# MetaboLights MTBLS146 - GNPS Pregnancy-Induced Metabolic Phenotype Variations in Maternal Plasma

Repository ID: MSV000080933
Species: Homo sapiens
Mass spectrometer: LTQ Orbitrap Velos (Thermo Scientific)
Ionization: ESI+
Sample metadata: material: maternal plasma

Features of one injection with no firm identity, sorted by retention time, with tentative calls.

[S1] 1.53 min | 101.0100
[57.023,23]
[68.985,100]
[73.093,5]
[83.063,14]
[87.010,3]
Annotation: Reads as inorganic or metal-containing ion. This scan alone may not settle the call.

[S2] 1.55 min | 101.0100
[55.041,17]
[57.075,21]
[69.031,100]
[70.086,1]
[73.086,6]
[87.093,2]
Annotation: Reads as inorganic or metal-containing ion. This scan alone may not settle the call.

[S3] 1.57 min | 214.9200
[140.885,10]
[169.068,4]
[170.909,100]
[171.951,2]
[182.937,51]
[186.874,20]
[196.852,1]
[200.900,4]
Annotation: Reads as inorganic or metal-containing ion. This scan alone may not settle the call.

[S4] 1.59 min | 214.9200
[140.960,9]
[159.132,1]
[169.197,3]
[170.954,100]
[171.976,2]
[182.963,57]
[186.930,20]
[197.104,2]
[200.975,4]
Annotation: Reads as inorganic or metal-containing ion. This scan alone may not settle the call.

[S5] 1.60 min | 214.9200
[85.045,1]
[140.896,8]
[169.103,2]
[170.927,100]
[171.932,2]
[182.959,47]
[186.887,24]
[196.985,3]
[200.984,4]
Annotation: Reads as inorganic or metal-containing ion. This scan alone may not settle the call.

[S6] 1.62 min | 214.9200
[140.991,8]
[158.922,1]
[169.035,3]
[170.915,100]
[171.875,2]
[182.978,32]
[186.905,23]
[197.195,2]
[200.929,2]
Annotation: Reads as inorganic or metal-containing ion. This scan alone may not settle the call.

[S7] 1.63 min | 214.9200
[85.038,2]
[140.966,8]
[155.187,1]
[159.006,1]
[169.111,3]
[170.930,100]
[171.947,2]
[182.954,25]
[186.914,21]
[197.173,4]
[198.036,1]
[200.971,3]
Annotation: Reads as inorganic or metal-containing ion.

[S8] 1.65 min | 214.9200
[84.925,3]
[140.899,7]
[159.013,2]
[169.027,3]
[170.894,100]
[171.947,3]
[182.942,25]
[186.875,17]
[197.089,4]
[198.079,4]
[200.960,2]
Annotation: Reads as inorganic or metal-containing ion.

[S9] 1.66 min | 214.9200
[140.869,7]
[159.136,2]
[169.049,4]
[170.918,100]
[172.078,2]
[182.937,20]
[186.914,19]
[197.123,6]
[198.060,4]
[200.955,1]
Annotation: Reads as inorganic or metal-containing ion. This scan alone may not settle the call.

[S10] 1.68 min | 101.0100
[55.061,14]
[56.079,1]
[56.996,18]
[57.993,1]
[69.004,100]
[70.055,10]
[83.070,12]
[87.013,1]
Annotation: Reads as inorganic or metal-containing ion. This scan alone may not settle the call.

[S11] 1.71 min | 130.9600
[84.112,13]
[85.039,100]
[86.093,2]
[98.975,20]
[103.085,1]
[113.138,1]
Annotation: Reads as inorganic or metal-containing ion. This scan alone may not settle the call.

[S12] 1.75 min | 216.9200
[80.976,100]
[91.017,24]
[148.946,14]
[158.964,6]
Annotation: Reads as inorganic or metal-containing ion.

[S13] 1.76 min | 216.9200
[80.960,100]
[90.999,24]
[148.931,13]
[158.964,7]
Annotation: Reads as inorganic or metal-containing ion. This scan alone may not settle the call.

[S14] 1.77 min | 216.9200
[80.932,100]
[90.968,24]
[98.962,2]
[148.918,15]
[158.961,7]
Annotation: Reads as inorganic or metal-containing ion. This scan alone may not settle the call.

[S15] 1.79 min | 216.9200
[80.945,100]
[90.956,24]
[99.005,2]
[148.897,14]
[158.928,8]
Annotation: Reads as inorganic or metal-containing ion.
